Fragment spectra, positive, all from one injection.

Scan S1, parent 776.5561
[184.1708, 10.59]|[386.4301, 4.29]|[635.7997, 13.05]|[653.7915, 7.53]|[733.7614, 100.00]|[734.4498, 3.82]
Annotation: Ion formula probably C45H79NO7P+. Some main peaks are unassigned, so the spectrum may be mixed. Observed at 60.4 min.

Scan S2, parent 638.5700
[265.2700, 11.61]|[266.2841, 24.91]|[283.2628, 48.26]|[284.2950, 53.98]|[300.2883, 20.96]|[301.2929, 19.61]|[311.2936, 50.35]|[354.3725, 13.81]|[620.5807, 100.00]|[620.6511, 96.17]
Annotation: Ion formula probably C39H76NO5+. Observed at 62.0 min.
Peak assignments: 266.2841 = C18H36N+; 283.2628 = C18H35O2+; 284.2950 = C18H38NO+; 300.2883 = C18H38NO2+; 311.2936 = C20H39O2+; 354.3725 = C23H48NO+

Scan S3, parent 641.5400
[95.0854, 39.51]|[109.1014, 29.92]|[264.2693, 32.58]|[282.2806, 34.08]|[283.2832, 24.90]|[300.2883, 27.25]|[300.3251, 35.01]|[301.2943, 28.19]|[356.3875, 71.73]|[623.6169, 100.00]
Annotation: Reads as inorganic or metal-containing ion. A better scan would help confirm this. Observed at 60.6 min.

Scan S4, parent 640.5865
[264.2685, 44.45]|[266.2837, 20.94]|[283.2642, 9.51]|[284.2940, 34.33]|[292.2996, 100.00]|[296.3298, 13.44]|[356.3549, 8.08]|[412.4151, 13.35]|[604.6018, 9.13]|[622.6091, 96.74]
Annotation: A weak lead: Cer 39:1;O4, C39H77NO5, [M+H]+. Observed at 62.0 min.
Peak assignments: 264.2685 = C18H34N+; 266.2837 = C18H36N+; 283.2642 = C18H35O2+; 284.2940 = C18H38NO+; 292.2996 = C20H38N+; 296.3298 = C20H42N+; 412.4151 = C26H54NO2+

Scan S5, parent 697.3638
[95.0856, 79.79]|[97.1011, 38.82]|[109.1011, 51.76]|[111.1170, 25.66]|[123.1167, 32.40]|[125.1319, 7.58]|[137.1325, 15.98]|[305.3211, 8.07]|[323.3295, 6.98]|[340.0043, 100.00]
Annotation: Low-mass fragments fit 137.1325 C10H17+, 125.1319 C9H17+, 123.1167 C9H15+, 111.1170 C8H15+, 109.1011 C8H13+, 97.1011 C7H13+, 95.0856 C7H11+. Formula: undetermined. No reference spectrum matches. Observed at 60.0 min.

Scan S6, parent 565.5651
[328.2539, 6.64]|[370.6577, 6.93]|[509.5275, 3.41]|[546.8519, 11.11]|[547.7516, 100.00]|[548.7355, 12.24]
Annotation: Reads as inorganic or metal-containing ion. Observed at 60.9 min.

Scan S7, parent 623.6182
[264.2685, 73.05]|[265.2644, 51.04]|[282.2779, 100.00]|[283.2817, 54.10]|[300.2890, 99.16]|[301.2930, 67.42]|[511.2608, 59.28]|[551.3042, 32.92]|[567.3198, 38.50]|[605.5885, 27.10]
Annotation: Formula: undetermined. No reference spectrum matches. Observed at 61.0 min.

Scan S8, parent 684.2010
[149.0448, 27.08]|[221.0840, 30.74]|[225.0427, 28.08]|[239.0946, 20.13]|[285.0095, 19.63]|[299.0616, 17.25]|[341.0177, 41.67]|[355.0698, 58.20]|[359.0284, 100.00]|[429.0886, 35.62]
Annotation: Reads as siloxane background ion. Observed at 61.7 min.

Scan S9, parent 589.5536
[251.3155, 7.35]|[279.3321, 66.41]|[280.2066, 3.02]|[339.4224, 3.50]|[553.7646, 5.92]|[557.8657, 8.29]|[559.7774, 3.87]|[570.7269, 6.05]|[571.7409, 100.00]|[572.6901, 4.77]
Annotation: Composition C39H73O3+; not identified further. A better scan would help confirm this. Some main peaks are unassigned, so the spectrum may be mixed. Observed at 61.1 min.

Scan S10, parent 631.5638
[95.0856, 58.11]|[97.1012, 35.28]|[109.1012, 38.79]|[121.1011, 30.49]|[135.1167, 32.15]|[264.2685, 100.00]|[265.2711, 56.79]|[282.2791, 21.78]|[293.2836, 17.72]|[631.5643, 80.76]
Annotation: Reads as inorganic or metal-containing ion. A better scan would help confirm this. Observed at 59.8 min.

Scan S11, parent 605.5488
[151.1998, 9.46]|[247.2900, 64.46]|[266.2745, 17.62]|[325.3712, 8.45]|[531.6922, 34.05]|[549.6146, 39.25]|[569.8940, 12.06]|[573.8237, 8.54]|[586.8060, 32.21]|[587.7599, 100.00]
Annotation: Ion formula probably C39H73O4+. A better scan would help confirm this. Observed at 60.3 min.

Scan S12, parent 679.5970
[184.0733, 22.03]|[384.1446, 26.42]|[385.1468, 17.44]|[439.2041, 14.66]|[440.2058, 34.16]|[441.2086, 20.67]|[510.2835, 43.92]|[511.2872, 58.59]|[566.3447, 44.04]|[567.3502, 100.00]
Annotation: Ion formula probably C41H79N2O5+. This ion alone may not settle the call. Some main peaks are unassigned, so the spectrum may be mixed. Observed at 62.1 min.

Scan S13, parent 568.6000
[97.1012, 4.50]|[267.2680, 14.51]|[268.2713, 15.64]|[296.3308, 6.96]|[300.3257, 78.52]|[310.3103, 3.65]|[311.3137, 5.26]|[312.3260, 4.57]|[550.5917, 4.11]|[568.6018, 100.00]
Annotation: Ranked ion formulas (unconfirmed): C37H78NO2+ (score 0.87, explains 74%). If right, neutral C37H77NO2, [M+H]+. Under C37H78NO2+: main product ions: 550.5917 C37H76NO+, 312.3260 C20H42NO+, 310.3103 C20H40NO+, 300.3257 C19H42NO+, 296.3308 C20H42N+, 267.2680 C18H35O+, 97.1012 C7H13+. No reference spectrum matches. Observed at 61.6 min.

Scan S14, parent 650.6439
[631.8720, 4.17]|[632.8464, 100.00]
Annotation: Ion formula probably C42H84NO3+. Some main peaks are unassigned, so the spectrum may be mixed. Observed at 60.7 min.

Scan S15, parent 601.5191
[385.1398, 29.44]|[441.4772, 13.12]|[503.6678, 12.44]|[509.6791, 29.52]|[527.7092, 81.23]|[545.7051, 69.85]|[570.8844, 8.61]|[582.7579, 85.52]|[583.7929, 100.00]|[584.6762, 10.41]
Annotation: Reads as inorganic or metal-containing ion. Observed at 60.5 min.

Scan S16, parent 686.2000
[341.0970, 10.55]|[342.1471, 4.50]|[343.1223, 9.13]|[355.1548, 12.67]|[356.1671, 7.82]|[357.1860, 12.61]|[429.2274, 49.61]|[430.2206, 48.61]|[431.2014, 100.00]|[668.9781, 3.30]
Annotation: Reads as siloxane background ion. A better scan would help confirm this. Observed at 61.8 min.

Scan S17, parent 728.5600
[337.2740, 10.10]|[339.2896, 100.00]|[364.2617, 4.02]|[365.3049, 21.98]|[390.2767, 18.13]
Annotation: Ion formula probably C41H79NO7P+. Likely class: Glycerophospholipids. Observed at 61.0 min.
Peak assignments: 337.2740 = C21H37O3+; 339.2896 = C21H39O3+; 365.3049 = C23H41O3+; 390.2767 = C20H41NO4P+

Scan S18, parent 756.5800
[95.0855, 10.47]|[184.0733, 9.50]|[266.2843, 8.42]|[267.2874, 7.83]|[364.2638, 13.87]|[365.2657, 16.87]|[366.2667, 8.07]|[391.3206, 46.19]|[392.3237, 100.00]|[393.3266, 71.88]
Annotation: Low-mass fragments fit 95.0855 C7H11+. Formula: undetermined. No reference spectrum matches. Observed at 60.2 min.

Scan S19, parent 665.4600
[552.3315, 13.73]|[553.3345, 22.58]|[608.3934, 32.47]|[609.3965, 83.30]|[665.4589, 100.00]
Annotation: Precursor loses C4H8 to 609.3965. Ranked ion formulas (unconfirmed): C38H65O9+ (score 0.49, explains 90%). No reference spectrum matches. Observed at 60.8 min.

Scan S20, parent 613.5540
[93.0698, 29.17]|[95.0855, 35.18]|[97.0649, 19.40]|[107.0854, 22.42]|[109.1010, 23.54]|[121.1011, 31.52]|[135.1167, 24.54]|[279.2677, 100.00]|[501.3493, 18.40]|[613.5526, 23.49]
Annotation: Ion formula probably C41H73O3+. This ion alone may not settle the call. Observed at 60.2 min.
Peak assignments: 93.0698 = C7H9+; 95.0855 = C7H11+; 97.0649 = C6H9O+; 107.0854 = C8H11+; 109.1010 = C8H13+; 121.1011 = C9H13+; 135.1167 = C10H15+; 279.2677 = C19H35O+; 613.5526 = C41H73O3+ precursor

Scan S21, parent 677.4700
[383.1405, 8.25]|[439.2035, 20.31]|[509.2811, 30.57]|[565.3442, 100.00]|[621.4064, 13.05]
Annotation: Ion formula probably C43H66O4P+. Observed at 62.2 min.
Peak assignments: 383.1405 = C22H24O4P+; 439.2035 = C26H32O4P+; 509.2811 = C31H42O4P+; 565.3442 = C35H50O4P+; 621.4064 = C39H58O4P+

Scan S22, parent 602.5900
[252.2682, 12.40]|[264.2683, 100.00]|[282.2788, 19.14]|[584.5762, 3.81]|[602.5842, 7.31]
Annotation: Reads as inorganic or metal-containing ion. A better scan would help confirm this. Observed at 62.2 min.

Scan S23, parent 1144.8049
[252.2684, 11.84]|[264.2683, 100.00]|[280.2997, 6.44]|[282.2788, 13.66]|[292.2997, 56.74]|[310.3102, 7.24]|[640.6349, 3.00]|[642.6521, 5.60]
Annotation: Ion formula probably C62H114NO17+. Observed at 62.1 min.
Peak assignments: 252.2684 = C17H34N+; 264.2683 = C18H34N+; 280.2997 = C19H38N+; 282.2788 = C18H36NO+; 292.2997 = C20H38N+; 310.3102 = C20H40NO+; 642.6521 = C44H84NO+

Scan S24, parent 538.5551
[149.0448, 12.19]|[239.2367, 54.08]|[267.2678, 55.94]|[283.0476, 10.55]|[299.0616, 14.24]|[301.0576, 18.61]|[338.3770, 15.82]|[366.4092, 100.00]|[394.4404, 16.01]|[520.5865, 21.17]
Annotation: Ion C35H72NO2+, likely [M+H]+ of C35H71NO2; structure open. Observed at 62.2 min.
Peak assignments: 239.2367 = C16H31O+; 267.2678 = C18H35O+; 338.3770 = C23H48N+; 366.4092 = C25H52N+; 394.4404 = C27H56N+

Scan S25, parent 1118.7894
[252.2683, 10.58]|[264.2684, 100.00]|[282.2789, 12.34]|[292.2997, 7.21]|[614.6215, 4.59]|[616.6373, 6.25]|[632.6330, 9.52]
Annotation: [M+H-H2O]+ of C60H113NO18; a weak lead is CCCCCCCCCCCCCC=CC(O)C(COC1OC(CO)C(OC2OC(CO)C(OC3OC(CO)C(O)C(O)C3O)C(O)C2O)C(O)C1O)NC(=O)CCCCCCCCCCCCCCCCCCCCCCC or something close to it. Likely class: Sphingolipids. Observed at 62.2 min.
Peak assignments: 252.2683 = C17H34N+; 264.2684 = C18H34N+; 282.2789 = C18H36NO+; 292.2997 = C20H38N+; 616.6373 = C42H82NO+; 632.6330 = C42H82NO2+
Possible structures for C60H113NO18 [M+H-H2O]+ (probability): CCCCCCCCCCCCCC=CC(O)C(COC1OC(CO)C(OC2OC(CO)C(OC3OC(CO)C(O)C(O)C3O)C(O)C2O)C(O)C1O)NC(=O)CCCCCCCCCCCCCCCCCCCCCCC (25%); CCCCCCCCCCCCCC=CC(O)C(COC1OC(CO)C(O)C(OC2OC(CO)C(O)C(O)C2O)C1OC1OC(CO)C(O)C(O)C1O)NC(=O)CCCCCCCCCCCCCCCCCCCCCCC (7%); CCCCCCCCCCCCCC=CC(O)C(COC1OC(COC2OC(CO)C(OC3OC(CO)C(O)C(O)C3O)C(O)C2O)C(O)C(O)C1O)NC(=O)CCCCCCCCCCCCCCCCCCCCCCC (6%); iGb3Cer d18:1/24:0, CCCCCCCCCCCCCC=CC(O)C(COC1OC(CO)C(OC2OC(CO)C(O)C(OC3OC(CO)C(O)C(O)C3O)C2O)C(O)C1O)NC(=O)CCCCCCCCCCCCCCCCCCCCCCC (6%); something else (56%)

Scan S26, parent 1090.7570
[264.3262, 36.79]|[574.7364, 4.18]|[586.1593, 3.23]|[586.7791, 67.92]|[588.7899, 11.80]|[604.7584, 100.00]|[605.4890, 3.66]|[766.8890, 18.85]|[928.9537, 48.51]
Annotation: Composition C58H108NO17+; not identified further. A better scan would help confirm this. Some main peaks are unassigned, so the spectrum may be mixed. Observed at 59.9 min.

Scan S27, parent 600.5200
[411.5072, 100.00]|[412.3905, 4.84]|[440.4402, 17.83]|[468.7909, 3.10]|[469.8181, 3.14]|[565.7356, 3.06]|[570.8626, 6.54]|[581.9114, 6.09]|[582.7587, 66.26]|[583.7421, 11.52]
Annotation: Reads as inorganic or metal-containing ion. Observed at 60.5 min.

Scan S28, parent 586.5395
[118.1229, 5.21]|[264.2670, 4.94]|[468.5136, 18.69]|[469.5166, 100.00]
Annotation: Ion formula probably C35H72NO5+. A better scan would help confirm this. Observed at 61.5 min.

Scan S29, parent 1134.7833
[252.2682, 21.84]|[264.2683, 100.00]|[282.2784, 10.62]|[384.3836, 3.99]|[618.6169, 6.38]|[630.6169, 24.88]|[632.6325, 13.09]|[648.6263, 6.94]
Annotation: [M+H]+ of C60H111NO18; a weak lead is iGb3Cer d18:1/24:1, CCCCCCCCC=CCCCCCCCCCCCCCC(=O)NC(COC1OC(CO)C(OC2OC(CO)C(O)C(OC3OC(CO)C(O)C(O)C3O)C2O)C(O)C1O)C(O)C=CCCCCCCCCCCCCC or something close to it. Likely class: Sphingolipids. Observed at 61.7 min.
Peak assignments: 252.2682 = C17H34N+; 264.2683 = C18H34N+; 282.2784 = C18H36NO+; 630.6169 = C42H80NO2+; 632.6325 = C42H82NO2+; 648.6263 = C42H82NO3+
Possible structures for C60H111NO18 [M+H]+ (probability): CCCCCCCCC=CCCCCCCCCCCCCCC(=O)NC(COC1OC(CO)C(OC2OC(CO)C(OC3OC(CO)C(O)C(O)C3O)C(O)C2O)C(O)C1O)C(O)C=CCCCCCCCCCCCCC (30%); iGb3Cer d18:1/24:1, CCCCCCCCC=CCCCCCCCCCCCCCC(=O)NC(COC1OC(CO)C(OC2OC(CO)C(O)C(OC3OC(CO)C(O)C(O)C3O)C2O)C(O)C1O)C(O)C=CCCCCCCCCCCCCC (22%); something else (48%)

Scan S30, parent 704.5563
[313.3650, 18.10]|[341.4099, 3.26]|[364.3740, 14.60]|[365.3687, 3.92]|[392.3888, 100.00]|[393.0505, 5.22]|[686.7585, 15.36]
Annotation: Lipid PE O-34:1 (C39H78NO7P, [M+H]+); chains and positions are not fixed. A better scan would help confirm this. Observed at 60.9 min.
Peak assignments: 392.3888 = C26H50NO+

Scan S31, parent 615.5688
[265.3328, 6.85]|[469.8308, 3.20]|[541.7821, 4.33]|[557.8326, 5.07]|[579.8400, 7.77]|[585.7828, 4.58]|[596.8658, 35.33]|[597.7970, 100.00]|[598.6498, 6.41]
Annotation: Reads as inorganic or metal-containing ion. Observed at 61.6 min.

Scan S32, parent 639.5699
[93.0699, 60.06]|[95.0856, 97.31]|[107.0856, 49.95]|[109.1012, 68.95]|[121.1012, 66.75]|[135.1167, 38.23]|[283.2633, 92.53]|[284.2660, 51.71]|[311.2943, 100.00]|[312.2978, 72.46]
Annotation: Reads as inorganic or metal-containing ion. A better scan would help confirm this. Observed at 60.4 min.

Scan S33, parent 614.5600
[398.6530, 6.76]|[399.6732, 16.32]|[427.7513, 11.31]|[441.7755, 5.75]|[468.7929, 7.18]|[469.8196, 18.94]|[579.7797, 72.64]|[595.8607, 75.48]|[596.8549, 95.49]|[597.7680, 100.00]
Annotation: Reads as inorganic or metal-containing ion. Observed at 61.9 min.

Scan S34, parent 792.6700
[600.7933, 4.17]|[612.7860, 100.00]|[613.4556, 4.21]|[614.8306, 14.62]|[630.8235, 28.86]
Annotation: Composition C48H90NO7+; not identified further. A better scan would help confirm this. Some main peaks are unassigned, so the spectrum may be mixed. Observed at 61.9 min.

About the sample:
Sample origin: Homo sapiens
Mass spectrometer: LTQ Orbitrap Velos
Time: 0 h
Treatment: icMERS-CoV infection
Method: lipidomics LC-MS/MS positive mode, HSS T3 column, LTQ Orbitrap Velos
Material: primary human airway epithelial cells
Study: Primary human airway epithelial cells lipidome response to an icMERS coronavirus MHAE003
